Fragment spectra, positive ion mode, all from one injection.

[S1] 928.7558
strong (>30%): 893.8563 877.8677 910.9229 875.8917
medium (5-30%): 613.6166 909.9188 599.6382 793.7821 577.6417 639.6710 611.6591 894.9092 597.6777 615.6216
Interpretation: Tentative composition C57H102NO8+. A better scan would help confirm this. Much of the strong signal is not assigned to this ion. It comes off at 3839 s.

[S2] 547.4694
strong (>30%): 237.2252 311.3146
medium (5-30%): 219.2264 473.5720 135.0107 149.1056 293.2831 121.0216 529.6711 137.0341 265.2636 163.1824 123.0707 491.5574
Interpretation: The ion is C35H63O4+. A better scan would help confirm this. Much of the strong signal is not assigned to this ion. It comes off at 3850 s.

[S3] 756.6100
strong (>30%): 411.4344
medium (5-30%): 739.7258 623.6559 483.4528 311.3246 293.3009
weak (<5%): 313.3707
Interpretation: The ion is C47H82NO6+. A better scan would help confirm this. Much of the strong signal is not assigned to this ion. It comes off at 3862 s.

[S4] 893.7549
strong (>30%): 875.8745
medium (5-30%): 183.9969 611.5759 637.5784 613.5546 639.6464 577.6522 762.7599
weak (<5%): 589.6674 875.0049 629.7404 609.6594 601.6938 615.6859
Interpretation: Tentative composition C58H101O6+. It comes off at 3863 s.

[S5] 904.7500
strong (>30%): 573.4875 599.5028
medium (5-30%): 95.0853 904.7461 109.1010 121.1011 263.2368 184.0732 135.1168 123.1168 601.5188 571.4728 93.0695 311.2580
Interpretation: Small ions: 135.1168 C10H15+, 123.1168 C9H15+, 121.1011 C9H13+, 109.1010 C8H13+, 95.0853 C7H11+, 93.0695 C7H9+. It comes off at 3866 s.

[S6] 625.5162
strong (>30%): 625.5189 [precursor] 95.0853 [C7H11+] 93.0696 [C7H9+] 107.0853 [C8H11+] 121.1011 [C9H13+] 109.1010 [C8H13+] 163.1481 [C12H19+] 123.1167 [C9H15+] 135.1168 [C10H15+] 607.6216 133.1012 [C10H13+]
medium (5-30%): 91.0539 [C7H7+] 119.0855 [C9H11+] 161.1324 [C12H17+]
Interpretation: Likely formula C41H70O5 ([M+H-H2O]+, ion C41H69O4+). Confidence 0.85. It comes off at 3873 s.

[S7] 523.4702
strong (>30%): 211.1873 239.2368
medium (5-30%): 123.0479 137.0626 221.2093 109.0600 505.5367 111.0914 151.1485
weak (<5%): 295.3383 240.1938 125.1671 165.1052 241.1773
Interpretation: The ion is C33H63O4+. A better scan would help confirm this. It comes off at 3879 s.

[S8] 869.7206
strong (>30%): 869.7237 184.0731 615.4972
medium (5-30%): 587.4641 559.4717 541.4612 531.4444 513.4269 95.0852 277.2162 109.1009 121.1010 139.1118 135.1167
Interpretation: Small ions: 139.1118 C9H15O+, 135.1167 C10H15+, 121.1010 C9H13+, 109.1009 C8H13+, 95.0852 C7H11+. It comes off at 3881 s.

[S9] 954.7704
strong (>30%): 936.7632 [C59H102NO7+ loss of H2O] 605.5501 [C39H73O4+]
medium (5-30%): 954.7701 [precursor] 95.0851 [C7H11+] 314.2108 [C20H28NO2+] 332.2217 [C20H30NO3+] 109.1008 [C8H13+] 672.5203 [C41H70NO6+] 798.6608 [C50H88NO6+] 121.1010 [C9H13+] 133.1008 [C10H13+] 918.7488 [C59H100NO6+ loss of 2 H2O] 339.2897 [C21H39O3+] 135.1166 [C10H15+]
Interpretation: Tentative composition C59H104NO8+. Confidence 0.57. It comes off at 3884 s.

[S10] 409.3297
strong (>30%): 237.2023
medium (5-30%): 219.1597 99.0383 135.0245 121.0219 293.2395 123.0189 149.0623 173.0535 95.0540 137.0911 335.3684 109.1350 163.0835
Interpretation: The ion is C25H45O4+. A better scan would help confirm this. Much of the strong signal is not assigned to this ion. It comes off at 3888 s.

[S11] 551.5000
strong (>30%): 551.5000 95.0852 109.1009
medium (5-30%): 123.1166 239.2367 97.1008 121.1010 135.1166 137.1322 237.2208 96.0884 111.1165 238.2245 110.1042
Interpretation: Formula candidates: C35H67O4+, score 0.33. Small ions: 137.1322 C10H17+, 135.1166 C10H15+, 123.1166 C9H15+, 121.1010 C9H13+, 111.1165 C8H15+, 109.1009 C8H13+, 97.1008 C7H13+, 95.0852 C7H11+. It comes off at 3888 s.

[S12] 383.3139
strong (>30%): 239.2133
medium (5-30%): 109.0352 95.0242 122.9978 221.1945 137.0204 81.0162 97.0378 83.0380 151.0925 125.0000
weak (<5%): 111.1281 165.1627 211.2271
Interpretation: The ion is C23H43O4+. A better scan would help confirm this. Much of the strong signal is not assigned to this ion. It comes off at 3896 s.

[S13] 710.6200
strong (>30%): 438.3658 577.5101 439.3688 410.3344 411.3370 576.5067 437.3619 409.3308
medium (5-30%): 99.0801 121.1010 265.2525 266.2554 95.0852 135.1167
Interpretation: Small ions: 135.1167 C10H15+, 121.1010 C9H13+, 95.0852 C7H11+. It comes off at 3896 s.

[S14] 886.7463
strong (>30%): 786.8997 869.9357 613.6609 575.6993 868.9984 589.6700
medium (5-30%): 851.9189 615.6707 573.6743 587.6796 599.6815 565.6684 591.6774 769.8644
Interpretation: Tentative composition C55H100NO7+. A better scan would help confirm this. Much of the strong signal is not assigned to this ion. It comes off at 3897 s.

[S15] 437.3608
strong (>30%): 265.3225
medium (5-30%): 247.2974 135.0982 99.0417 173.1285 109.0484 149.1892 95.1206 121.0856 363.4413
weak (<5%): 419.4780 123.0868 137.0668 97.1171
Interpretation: The ion is C27H49O4+. A better scan would help confirm this. Much of the strong signal is not assigned to this ion. It comes off at 3900 s.

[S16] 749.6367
strong (>30%): 184.0009 [C7H4O6+•] 390.3588 [C22H48NO4+]
medium (5-30%): 364.3312 185.0127 361.3204 [C23H41N2O+] 732.7000 626.8169 387.3439 609.7532 186.0506 392.4204
weak (<5%): 365.2898 359.3837 733.8329
Interpretation: Tentative composition C45H85N2O6+. Another ion of the same compound would help confirm this. Confidence 0.80. It comes off at 3912 s.

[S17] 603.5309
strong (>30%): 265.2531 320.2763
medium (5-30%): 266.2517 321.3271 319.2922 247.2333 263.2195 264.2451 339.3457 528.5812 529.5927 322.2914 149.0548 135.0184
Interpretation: The ion is C39H71O4+. A better scan would help confirm this. It comes off at 3914 s.

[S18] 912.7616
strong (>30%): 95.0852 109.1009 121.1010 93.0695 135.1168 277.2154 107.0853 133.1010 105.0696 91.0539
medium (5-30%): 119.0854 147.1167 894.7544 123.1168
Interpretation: Losses from the precursor: H2O to 894.7544. Small ions: 147.1167 C11H15+, 135.1168 C10H15+, 133.1010 C10H13+, 123.1168 C9H15+, 121.1010 C9H13+, 119.0854 C9H11+, 109.1009 C8H13+, 107.0853 C8H11+, 105.0696 C8H9+, 95.0852 C7H11+, 93.0695 C7H9+, 91.0539 C7H7+. It comes off at 3914 s.

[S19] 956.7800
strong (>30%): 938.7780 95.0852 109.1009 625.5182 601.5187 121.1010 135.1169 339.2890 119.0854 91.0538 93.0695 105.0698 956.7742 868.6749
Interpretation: Small ions: 135.1169 C10H15+, 121.1010 C9H13+, 119.0854 C9H11+, 109.1009 C8H13+, 105.0698 C8H9+, 95.0852 C7H11+, 93.0695 C7H9+, 91.0538 C7H7+. It comes off at 3921 s.

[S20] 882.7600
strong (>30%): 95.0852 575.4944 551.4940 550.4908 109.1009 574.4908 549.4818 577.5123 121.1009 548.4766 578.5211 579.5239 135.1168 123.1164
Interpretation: Tentative composition C53H102NO8+. What was isolated is the M+2 isotope of that ion. It comes off at 3925 s.

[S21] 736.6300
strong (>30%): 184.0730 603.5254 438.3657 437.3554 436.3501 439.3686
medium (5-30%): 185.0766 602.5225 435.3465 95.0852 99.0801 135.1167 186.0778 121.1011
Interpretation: Small ions: 135.1167 C10H15+, 121.1011 C9H13+, 95.0852 C7H11+. It comes off at 3926 s.

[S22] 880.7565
strong (>30%): 573.4870 549.4866 [C35H65O4+] 577.5178 [C37H69O4+] 547.4708 [C35H63O4+] 95.0851 [C7H11+] 575.5029 [C37H67O4+] 109.1008 [C8H13+]
medium (5-30%): 121.1010 [C9H13+] 135.1166 [C10H15+] 313.2725 [C19H37O3+] 123.1166 [C9H15+] 880.7529 [precursor] 239.2367 [C16H31O+] 265.2523 [C18H33O+]
Interpretation: The ion is C53H102NO8+. Class: Glycerolipids. Confidence 0.92. It comes off at 3927 s.

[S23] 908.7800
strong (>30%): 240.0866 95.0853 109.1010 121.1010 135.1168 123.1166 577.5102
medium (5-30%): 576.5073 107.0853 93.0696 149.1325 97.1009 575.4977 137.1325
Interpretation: Small ions: 149.1325 C11H17+, 137.1325 C10H17+, 135.1168 C10H15+, 123.1166 C9H15+, 121.1010 C9H13+, 109.1010 C8H13+, 107.0853 C8H11+, 97.1009 C7H13+, 95.0853 C7H11+, 93.0696 C7H9+. It comes off at 3934 s.

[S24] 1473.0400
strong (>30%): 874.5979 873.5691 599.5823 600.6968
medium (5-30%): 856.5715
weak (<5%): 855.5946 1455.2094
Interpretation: Tentative composition C81H152NO17P2+. Another ion of the same compound would help confirm this. Much of the strong signal is not assigned to this ion. It comes off at 3937 s.

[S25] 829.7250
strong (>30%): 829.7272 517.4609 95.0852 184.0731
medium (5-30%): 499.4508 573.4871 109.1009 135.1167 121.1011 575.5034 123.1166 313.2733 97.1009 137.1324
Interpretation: Small ions: 137.1324 C10H17+, 135.1167 C10H15+, 123.1166 C9H15+, 121.1011 C9H13+, 109.1009 C8H13+, 97.1009 C7H13+, 95.0852 C7H11+. It comes off at 3937 s.

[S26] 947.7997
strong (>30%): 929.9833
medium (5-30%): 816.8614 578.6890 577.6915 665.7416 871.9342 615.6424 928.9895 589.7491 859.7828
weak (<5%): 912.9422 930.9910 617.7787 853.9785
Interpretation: Tentative composition C57H107N2O8+. Another ion of the same compound would help confirm this. Much of the strong signal is not assigned to this ion. It comes off at 3942 s.

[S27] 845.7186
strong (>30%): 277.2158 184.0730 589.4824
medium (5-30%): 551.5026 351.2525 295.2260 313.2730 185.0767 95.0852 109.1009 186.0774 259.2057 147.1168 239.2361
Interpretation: Small ions: 147.1168 C11H15+, 109.1009 C8H13+, 95.0852 C7H11+. It comes off at 3943 s.

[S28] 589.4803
strong (>30%): 277.2161 [C18H29O2+] 95.0852 [C7H11+] 589.4822 [precursor] 109.1009 [C8H13+]
medium (5-30%): 121.1011 [C9H13+] 135.1168 [C10H15+] 93.0695 [C7H9+] 107.0853 [C8H11+] 147.1168 [C11H15+] 123.1167 [C9H15+] 161.1324 [C12H17+] 97.1009 [C7H13+] 151.1117 [C10H15O+] 133.1012 [C10H13+]
Interpretation: Tentative composition C37H65O5+. It comes off at 3944 s.

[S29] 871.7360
strong (>30%): 871.7399 [precursor] 615.4977 [C39H67O5+] 559.4717 [C36H63O4+] 541.4613 [C36H61O3+]
medium (5-30%): 277.2161 [C18H29O2+] 313.2738 [C19H37O3+] 95.0853 [C7H11+] 109.1010 [C8H13+] 633.5055 [C39H69O6+] 267.1591 [C15H23O4+] 523.4498 [C36H59O2+] 147.1168 [C11H15+] 123.1167 [C9H15+] 121.1009 [C9H13+]
Interpretation: Tentative composition C55H99O7+. It comes off at 3946 s.

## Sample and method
Sample origin: Papio anubis
Acquired on: LTQ Orbitrap Velos (Thermo Scientific)
Sample metadata: material: fetal cardiac tissue
Data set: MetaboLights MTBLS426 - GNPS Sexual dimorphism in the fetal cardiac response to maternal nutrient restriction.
